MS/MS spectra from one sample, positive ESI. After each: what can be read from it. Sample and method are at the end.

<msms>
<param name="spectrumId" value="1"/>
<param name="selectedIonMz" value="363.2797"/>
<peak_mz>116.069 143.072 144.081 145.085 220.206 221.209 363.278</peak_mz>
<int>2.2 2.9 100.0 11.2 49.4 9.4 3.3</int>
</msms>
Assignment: Tentative formulas, best first: C25H35N2+ (54% of fragment height). RT = 374 s

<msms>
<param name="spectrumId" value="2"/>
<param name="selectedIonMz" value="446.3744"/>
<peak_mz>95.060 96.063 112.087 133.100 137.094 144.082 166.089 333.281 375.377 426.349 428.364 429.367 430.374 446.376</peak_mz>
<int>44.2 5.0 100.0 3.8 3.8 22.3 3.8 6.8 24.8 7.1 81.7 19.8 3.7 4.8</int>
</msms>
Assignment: Precursor loses H2O to 428.364. Tentative formulas, best first: C27H48N3O2+ (46% of fragment height). If right, neutral C27H47N3O2, [M+H]+. Under C27H48N3O2+: fragment formulas: 428.364 C27H46N3O+, 112.087 C5H10N3+, 95.060 C5H7N2+. RT = 379 s

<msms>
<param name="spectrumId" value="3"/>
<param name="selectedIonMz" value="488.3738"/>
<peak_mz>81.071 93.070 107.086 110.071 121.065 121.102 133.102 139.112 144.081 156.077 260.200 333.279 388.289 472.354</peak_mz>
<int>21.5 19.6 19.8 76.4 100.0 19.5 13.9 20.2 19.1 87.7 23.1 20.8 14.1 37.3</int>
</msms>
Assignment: Best ion formula, uncertain: C30H50NO4+. RT = 380 s.
Annotated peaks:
m/z 81.071 C6H9+
m/z 93.070 C7H9+
m/z 107.086 C8H11+
m/z 121.065 C8H9O+
m/z 121.102 C9H13+
m/z 133.102 C10H13+
m/z 139.112 C9H15O+
m/z 260.200 C17H26NO+
m/z 333.279 C22H37O2+
m/z 472.354 C30H48O4+•

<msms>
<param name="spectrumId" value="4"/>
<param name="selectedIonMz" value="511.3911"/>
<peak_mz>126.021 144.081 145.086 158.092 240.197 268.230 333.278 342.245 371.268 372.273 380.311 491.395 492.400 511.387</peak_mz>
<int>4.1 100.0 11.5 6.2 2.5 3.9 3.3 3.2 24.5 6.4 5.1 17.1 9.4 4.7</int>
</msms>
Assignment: Best ion formula, uncertain: C32H51N2O3+. RT = 381 s.
Annotated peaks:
m/z 371.268 C23H35N2O2+
m/z 511.387 precursor

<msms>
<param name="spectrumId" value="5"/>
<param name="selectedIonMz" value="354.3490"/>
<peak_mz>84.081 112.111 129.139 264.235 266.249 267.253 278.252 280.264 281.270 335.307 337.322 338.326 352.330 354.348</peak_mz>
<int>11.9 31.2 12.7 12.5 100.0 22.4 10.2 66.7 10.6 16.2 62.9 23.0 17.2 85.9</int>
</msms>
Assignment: Probably FA 14:1 amide of spermidine, C21H43N3O, as [M+H]+. RT = 386 s.
Annotated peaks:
m/z 84.081 C5H10N+
m/z 112.111 C7H14N+
m/z 129.139 C7H17N2+
m/z 266.249 C17H32NO+ loss of C4H12N2
m/z 280.264 C18H34NO+ loss of C3H10N2
m/z 337.322 C21H41N2O+ loss of NH3
m/z 354.348 precursor

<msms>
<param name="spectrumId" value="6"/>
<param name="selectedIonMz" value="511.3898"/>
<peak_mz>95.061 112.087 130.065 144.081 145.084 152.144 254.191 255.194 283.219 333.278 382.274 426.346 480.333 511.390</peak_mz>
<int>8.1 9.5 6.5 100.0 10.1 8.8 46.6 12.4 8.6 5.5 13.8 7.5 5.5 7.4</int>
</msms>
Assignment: Best ion formula, uncertain: C32H51N2O3+. RT = 393 s.
Annotated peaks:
m/z 95.061 C5H7N2+
m/z 130.065 C9H8N+
m/z 152.144 C10H18N+
m/z 254.191 C18H24N+
m/z 333.278 C22H37O2+
m/z 382.274 C25H36NO2+
m/z 511.390 precursor

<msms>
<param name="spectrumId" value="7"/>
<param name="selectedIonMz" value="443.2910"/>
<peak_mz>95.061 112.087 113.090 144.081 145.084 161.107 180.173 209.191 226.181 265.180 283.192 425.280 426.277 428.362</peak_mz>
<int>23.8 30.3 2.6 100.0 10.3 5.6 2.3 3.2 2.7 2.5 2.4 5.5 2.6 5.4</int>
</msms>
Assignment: Best ion formula, uncertain: C26H39N2O4+. RT = 393 s.
Annotated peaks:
m/z 95.061 C5H7N2+
m/z 161.107 C10H13N2+
m/z 425.280 C26H37N2O3+ loss of H2O

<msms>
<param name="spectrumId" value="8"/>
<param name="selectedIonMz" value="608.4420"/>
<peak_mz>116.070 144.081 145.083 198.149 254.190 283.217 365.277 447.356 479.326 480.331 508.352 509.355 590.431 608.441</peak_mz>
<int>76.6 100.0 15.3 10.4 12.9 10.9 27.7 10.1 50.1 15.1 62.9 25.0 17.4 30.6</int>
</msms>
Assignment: Precursor loses H2O to 590.431. Small ions: 116.070 C5H10NO2+. RT = 394 s

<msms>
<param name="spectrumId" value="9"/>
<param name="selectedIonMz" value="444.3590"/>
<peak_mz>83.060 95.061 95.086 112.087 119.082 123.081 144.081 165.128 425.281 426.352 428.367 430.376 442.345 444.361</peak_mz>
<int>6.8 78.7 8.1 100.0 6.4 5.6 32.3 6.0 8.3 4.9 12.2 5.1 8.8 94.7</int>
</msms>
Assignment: Ion C27H46N3O2+, likely [M+H]+ of C27H45N3O2; structure open. RT = 397 s.
Annotated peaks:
m/z 83.060 C4H7N2+
m/z 95.061 C5H7N2+
m/z 95.086 C7H11+
m/z 112.087 C5H10N3+
m/z 119.082 C4H11N2O2+
m/z 123.081 C8H11O+
m/z 165.128 C11H17O+
m/z 444.361 precursor

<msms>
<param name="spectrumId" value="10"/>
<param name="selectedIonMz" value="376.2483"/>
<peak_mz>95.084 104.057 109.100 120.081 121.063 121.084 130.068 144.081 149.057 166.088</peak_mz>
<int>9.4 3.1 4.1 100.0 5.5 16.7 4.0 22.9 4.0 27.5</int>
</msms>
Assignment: A weak lead: FA 13:1 amide of tyrosine, C22H33NO4, [M+H]+. A better scan would help confirm this. RT = 397 s.
Annotated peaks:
m/z 109.100 C8H13+
m/z 120.081 C8H10N+

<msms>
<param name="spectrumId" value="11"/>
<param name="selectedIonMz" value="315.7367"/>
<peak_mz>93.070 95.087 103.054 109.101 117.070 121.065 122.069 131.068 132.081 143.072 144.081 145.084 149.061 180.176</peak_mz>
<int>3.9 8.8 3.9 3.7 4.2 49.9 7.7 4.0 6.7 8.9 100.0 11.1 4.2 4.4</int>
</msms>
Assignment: Unassigned. RT = 402 s

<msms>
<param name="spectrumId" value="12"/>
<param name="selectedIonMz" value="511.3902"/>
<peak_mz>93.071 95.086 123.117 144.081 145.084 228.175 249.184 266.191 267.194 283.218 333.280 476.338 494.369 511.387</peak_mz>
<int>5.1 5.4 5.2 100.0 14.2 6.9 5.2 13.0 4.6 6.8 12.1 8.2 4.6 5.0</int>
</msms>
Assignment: Ion C32H51N2O3+, likely [M+H]+ of C32H50N2O3; structure open. RT = 403 s.
Annotated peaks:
m/z 93.071 C7H9+
m/z 95.086 C7H11+
m/z 123.117 C9H15+
m/z 228.175 C16H22N+
m/z 266.191 C19H24N+
m/z 283.218 C19H27N2+
m/z 333.280 C22H37O2+
m/z 511.387 precursor

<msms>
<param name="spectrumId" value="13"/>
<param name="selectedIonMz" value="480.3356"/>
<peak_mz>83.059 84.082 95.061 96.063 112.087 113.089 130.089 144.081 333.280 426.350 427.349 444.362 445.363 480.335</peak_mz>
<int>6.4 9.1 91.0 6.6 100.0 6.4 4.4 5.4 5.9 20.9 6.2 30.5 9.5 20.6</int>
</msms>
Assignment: Small ions: 95.061 C5H7N2+, 84.082 C5H10N+. RT = 405 s

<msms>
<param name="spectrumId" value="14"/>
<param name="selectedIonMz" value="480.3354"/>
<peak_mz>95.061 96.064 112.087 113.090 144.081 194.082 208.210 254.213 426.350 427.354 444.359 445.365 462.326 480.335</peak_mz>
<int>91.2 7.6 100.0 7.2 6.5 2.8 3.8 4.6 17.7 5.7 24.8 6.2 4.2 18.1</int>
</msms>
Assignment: Precursor loses HCl to 444.359. Small ions: 112.087 C5H10N3+, 95.061 C5H7N2+. Tentative formulas, best first: C27H47ClN3O2+ (73% of fragment height). RT = 408 s

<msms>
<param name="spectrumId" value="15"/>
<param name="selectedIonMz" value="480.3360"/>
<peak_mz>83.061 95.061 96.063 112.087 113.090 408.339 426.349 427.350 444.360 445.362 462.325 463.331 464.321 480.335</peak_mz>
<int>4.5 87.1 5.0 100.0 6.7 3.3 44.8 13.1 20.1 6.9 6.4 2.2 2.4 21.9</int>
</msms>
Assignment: Precursor loses HCl to 444.360. Small ions: 112.087 C5H10N3+, 95.061 C5H7N2+. Tentative formulas, best first: C27H47ClN3O2+ (70% of fragment height). RT = 415 s

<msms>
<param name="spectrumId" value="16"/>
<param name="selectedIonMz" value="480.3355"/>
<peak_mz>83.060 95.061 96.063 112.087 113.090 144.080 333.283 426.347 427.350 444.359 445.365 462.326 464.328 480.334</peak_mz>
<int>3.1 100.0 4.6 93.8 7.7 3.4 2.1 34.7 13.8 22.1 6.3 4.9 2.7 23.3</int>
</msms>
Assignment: Precursor loses HCl to 444.359. Small ions: 112.087 C5H10N3+, 95.061 C5H7N2+. RT = 416 s

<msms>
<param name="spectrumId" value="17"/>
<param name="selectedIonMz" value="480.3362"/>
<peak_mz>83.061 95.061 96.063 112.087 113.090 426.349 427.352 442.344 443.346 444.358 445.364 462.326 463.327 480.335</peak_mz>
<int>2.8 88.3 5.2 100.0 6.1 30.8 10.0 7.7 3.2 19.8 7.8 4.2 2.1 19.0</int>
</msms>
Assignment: Precursor loses HCl to 444.358. Small ions: 112.087 C5H10N3+, 95.061 C5H7N2+. RT = 419 s

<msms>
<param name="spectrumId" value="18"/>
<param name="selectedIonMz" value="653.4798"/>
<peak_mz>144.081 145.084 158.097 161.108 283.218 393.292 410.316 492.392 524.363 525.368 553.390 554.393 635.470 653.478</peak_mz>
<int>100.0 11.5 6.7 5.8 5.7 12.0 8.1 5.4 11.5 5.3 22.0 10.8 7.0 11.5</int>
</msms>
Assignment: Small ions: 161.108 C10H13N2+, 158.097 C11H12N+. RT = 423 s

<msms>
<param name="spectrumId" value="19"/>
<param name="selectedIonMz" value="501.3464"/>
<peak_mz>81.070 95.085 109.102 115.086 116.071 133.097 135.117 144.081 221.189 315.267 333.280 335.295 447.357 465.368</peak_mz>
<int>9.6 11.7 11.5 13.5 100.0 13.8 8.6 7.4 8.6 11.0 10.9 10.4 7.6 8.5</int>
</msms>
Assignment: Small ions: 135.117 C10H15+, 133.097 C5H13N2O2+, 116.071 C5H10NO2+, 109.102 C8H13+, 95.085 C7H11+, 81.070 C6H9+. RT = 423 s

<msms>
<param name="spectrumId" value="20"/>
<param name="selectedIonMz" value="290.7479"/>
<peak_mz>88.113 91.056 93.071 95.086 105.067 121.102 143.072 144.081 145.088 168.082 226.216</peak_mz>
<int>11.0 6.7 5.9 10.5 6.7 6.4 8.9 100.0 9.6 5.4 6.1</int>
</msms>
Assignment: Small ions: 88.113 C5H14N+. RT = 425 s

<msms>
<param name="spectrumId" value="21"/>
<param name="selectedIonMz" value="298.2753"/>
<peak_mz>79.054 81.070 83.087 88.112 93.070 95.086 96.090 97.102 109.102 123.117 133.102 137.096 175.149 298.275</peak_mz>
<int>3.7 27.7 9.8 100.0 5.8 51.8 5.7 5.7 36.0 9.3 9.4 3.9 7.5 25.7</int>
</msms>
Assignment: Ion C18H36NO2+, likely [M+H]+ of C18H35NO2; structure open. RT = 433 s.
Annotated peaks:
m/z 81.070 C6H9+
m/z 83.087 C6H11+
m/z 88.112 C5H14N+
m/z 93.070 C7H9+
m/z 95.086 C7H11+
m/z 97.102 C7H13+
m/z 109.102 C8H13+
m/z 123.117 C9H15+
m/z 133.102 C10H13+
m/z 298.275 precursor

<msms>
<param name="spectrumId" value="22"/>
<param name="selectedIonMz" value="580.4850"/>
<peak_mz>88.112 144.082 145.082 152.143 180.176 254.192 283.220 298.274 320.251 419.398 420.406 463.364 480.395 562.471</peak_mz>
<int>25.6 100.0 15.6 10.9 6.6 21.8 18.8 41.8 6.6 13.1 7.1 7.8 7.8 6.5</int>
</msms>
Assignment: Tentative formulas, best first: C37H62N3O2+ (62% of fragment height). If right, neutral C37H61N3O2, [M+H]+. Under C37H62N3O2+: assigned ions: 480.395 C31H50N3O+, 298.274 C18H36NO2+, 254.192 C18H24N+, 152.143 C10H18N+, 88.112 C5H14N+. RT = 435 s

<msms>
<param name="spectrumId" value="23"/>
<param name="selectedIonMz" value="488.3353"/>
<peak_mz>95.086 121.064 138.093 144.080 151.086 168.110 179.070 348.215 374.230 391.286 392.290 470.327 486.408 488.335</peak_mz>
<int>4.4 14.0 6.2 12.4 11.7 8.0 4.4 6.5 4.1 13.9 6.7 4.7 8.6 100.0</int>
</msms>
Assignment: Ion formula C27H47NNaO5+; adduct and structure open. Another ion of the same compound would help confirm this. RT = 446 s

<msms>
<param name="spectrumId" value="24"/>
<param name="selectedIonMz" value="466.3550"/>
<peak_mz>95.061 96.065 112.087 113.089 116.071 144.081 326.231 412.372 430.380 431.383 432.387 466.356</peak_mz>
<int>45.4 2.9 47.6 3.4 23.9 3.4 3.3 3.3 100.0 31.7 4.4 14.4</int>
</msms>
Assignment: Ion formula C27H48NO5+; adduct and structure open. A better scan would help confirm this. Some main peaks are unassigned, so the spectrum may be mixed. RT = 447 s

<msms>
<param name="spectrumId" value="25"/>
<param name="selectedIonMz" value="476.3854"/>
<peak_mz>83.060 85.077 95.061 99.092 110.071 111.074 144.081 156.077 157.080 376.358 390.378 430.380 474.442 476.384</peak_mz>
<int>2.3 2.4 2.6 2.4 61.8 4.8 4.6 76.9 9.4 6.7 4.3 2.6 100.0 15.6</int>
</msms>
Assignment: Ion C28H50N3O3+, likely [M+H]+ of C28H49N3O3; structure open. Likely class: Carboxylic acids and derivatives. RT = 462 s.
Annotated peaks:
m/z 110.071 C5H8N3+
m/z 156.077 C6H10N3O2+
m/z 376.358 C25H46NO+
m/z 476.384 precursor
Candidates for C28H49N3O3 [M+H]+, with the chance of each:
CCCCCCCCCCC=CCCCCCCCCCC(=O)NC(Cc1ncc[nH]1)C(=O)O (in silico): 12%
none of these: 88%

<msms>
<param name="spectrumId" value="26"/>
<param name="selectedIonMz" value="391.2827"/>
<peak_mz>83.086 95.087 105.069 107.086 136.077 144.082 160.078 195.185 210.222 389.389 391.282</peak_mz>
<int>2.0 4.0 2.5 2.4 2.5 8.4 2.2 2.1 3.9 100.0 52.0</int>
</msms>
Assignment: Best ion formula, uncertain: C22H40NaO4+. A better scan would help confirm this. Some main peaks are unassigned, so the spectrum may be mixed. RT = 466 s

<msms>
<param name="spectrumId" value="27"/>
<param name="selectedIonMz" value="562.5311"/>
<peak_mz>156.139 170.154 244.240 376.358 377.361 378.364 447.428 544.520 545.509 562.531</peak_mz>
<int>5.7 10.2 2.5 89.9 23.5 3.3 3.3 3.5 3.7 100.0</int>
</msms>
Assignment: Tentative formulas, best first: C35H68N3O2+ (55% of fragment height). If right, neutral C35H67N3O2, [M+H]+. Under C35H68N3O2+: main product ions: 376.358 C25H46NO+, 170.154 C10H20NO+, 156.139 C9H18NO+. RT = 471 s

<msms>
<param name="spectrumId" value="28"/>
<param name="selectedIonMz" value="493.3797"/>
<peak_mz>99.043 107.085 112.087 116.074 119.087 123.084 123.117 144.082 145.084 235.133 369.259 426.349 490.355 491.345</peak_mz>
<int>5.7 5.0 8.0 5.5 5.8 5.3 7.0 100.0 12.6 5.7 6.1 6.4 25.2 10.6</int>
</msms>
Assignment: Best ion formula, uncertain: C32H49N2O2+. Another ion of the same compound would help confirm this. RT = 472 s.
Annotated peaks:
m/z 107.085 C8H11+
m/z 123.117 C9H15+

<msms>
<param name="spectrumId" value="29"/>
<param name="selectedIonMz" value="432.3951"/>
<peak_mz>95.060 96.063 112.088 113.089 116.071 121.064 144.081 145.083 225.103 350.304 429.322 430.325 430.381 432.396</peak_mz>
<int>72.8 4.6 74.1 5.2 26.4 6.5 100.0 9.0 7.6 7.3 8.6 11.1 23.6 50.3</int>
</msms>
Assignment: Small ions: 116.071 C5H10NO2+, 95.060 C5H7N2+. Tentative formulas, best first: C27H50N3O+ (55% of fragment height). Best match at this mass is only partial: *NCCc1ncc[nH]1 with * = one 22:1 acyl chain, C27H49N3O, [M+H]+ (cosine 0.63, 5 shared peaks). RT = 473 s

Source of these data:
MS platform: maXis
Material: synthetic N-acyl amide mixture from C22:2 fatty acid
Run type: standard
Method: LC-MS/MS positive mode, maXis Q-ToF
Dataset: Synthetic mixtures of acyl amides
Repository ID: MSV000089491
